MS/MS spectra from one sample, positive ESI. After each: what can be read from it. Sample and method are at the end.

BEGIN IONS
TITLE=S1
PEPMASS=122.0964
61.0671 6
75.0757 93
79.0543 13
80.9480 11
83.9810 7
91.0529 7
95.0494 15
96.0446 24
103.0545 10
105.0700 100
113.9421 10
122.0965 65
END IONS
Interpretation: The ion is C8H12N+. A better scan would help confirm this. The spectrum may be mixed. Elutes at 1704 s. Energy setting: 53.

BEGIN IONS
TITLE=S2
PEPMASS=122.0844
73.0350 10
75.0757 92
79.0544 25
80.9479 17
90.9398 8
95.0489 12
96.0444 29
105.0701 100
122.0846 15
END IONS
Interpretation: Low-mass fragments fit 79.0544 C6H7+. The spectrum may be mixed. Elutes at 1704 s. Energy setting: 53.

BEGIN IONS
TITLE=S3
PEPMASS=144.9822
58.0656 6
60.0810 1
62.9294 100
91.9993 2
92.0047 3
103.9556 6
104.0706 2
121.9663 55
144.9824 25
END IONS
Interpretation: Reads as inorganic or metal-containing ion. Elutes at 1700 s. Energy setting: 53.

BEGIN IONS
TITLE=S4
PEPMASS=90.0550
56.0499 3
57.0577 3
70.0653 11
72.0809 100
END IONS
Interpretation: The ion is C3H8NO2+. Some main peaks are unassigned, so the spectrum may be mixed. The spectrum may be mixed. Elutes at 1703 s. Energy setting: 53.

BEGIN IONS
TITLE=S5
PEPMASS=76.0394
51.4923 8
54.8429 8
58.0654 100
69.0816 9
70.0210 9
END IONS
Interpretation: Tentative composition C2H6NO2+. Some main peaks are unassigned, so the spectrum may be mixed. Elutes at 1694 s. Energy setting: 53.

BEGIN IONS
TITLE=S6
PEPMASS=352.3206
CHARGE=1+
53.0027 2
55.0545 6 C4H7+
56.0498 5 C3H6N+
57.0577 3
65.0390 2
67.0544 26 C5H7+
69.0701 9 C5H9+
70.0653 10 C4H8N+
72.0809 88 C4H10N+
79.0543 5 C6H7+
81.0700 14 C6H9+
83.0857 2
90.0914 16 C4H12NO+
91.0542 3
93.0698 2
95.0857 8 C7H11+
109.1014 3
114.0662 4
161.9721 2
162.9837 2
307.2643 3
352.3211 100 C22H42NO2+ (precursor)
END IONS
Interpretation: Tentatively 2-(dimethylamino)ethyl (9Z,12Z)-octadeca-9,12-dienoate, CCCCCC=CCC=CCCCCCCCC(=O)OCCN(C)C or a related isomer (C22H41NO2, [M+H]+). Class: Fatty Acyls. Elutes at 1700 s. Energy setting: 53.
Ranked candidates for C22H41NO2 [M+H]+: 56% 2-(dimethylamino)ethyl (9Z,12Z)-octadeca-9,12-dienoate, CCCCCC=CCC=CCCCCCCCC(=O)OCCN(C)C; 5% N-(1-hydroxybutan-2-yl)octadeca-9,12-dienamide, CCCCCC=CCC=CCCCCCCCC(=O)NC(CC)CO; 39% none of these

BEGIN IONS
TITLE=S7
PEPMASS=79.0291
52.0186 100 C3H2N+ (loss of HCN)
52.0658 4
53.0026 7
53.1175 5
61.5737 5
71.9617 5
79.0291 11 C4H3N2+ (precursor)
END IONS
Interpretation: C4H3N2+; most likely C4H2N2 as [M+H]+. No structure assigned. Elutes at 1697 s. Energy setting: 53.

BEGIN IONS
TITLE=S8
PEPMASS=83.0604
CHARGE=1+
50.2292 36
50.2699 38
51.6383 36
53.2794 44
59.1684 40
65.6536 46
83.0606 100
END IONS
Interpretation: The ion is C4H7N2+. A better scan would help confirm this. Some main peaks are unassigned, so the spectrum may be mixed. Elutes at 1697 s. Energy setting: 53.

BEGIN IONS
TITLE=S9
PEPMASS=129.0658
56.0497 6 C3H6N+ (loss of C2H3NO2)
70.0288 8 C3H4NO+ (loss of C2H5NO)
70.0652 19 C4H8N+ (loss of CHNO2)
71.0130 72 C3H3O2+ (loss of C2H6N2)
83.0604 33 C4H7N2+ (loss of CH2O2)
84.0444 15 C4H6NO+ (loss of CH3NO)
84.0808 7
88.0395 75 C3H6NO2+ (loss of C2H3N)
88.0758 100
88.1119 8
92.0039 8
END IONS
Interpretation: The ion is C5H9N2O2+. Class: Carboxylic acids and derivatives. Elutes at 1701 s. Energy setting: 53.

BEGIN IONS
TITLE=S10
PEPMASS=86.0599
58.0656 19 C3H8N+ (loss of CO)
80.9640 6
86.0602 100 C4H8NO+ (precursor)
END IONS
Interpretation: The ion is C4H8NO+. A better scan would help confirm this. Elutes at 1704 s. Energy setting: 53.

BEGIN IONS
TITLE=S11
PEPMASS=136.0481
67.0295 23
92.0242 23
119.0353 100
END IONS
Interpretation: Tentative composition C4H7N3NaO+. The spectrum may be mixed. Elutes at 1694 s. Energy setting: 53.

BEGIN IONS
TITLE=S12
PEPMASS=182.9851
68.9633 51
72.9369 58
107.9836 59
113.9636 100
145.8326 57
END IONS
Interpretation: Reads as inorganic or metal-containing ion. Elutes at 1700 s. Energy setting: 53.

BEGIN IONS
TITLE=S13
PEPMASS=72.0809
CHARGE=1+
53.9968 1
54.4164 1
55.0546 3 C4H7+ (loss of NH3)
56.0499 10 C3H6N+ (loss of CH4)
57.0577 24
65.6732 1
67.0004 1
68.0640 1
70.0653 10
72.0809 100 C4H10N+ (precursor)
END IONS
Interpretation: The ion is C4H10N+. Elutes at 1703 s. Energy setting: 53.

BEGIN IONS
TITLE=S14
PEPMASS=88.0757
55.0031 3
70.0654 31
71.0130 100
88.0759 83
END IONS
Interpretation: C4H10NO+; most likely C4H9NO as [M+H]+. No structure assigned. The spectrum may be mixed. Elutes at 1700 s. Energy setting: 53.

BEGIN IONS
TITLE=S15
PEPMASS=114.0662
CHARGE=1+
72.0445 2 C3H6NO+ (loss of CH2N2)
86.0714 6 C3H8N3+ (loss of CO)
104.0821 3
114.0664 100 C4H8N3O+ (precursor)
END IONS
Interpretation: [M+H]+ of C4H7N3O, probably Creatinine, CN1CC(=O)NC1=N. Elutes at 1700 s. Energy setting: 53.
Ranked candidates: 71% Creatinine, CN1CC(=O)NC1=N as [M+H]+; 5% Creatine, CN(CC(=O)O)C(=N)N as [M+H-H2O]+; 24% none of these

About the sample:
Acquired on: Thermo Q Exactive Orbitrap
This injection: run type: pooled QC; treatment group: Quality Control; sample source: Quality Control; material: Duodenum; chromatography: HILIC; Merck SeQuant ZIC-HILIC (150 x 2.1 mm, 5 µm)
Study: Rapid modulation of gut microbiota composition by hypothalamic circuits in mice
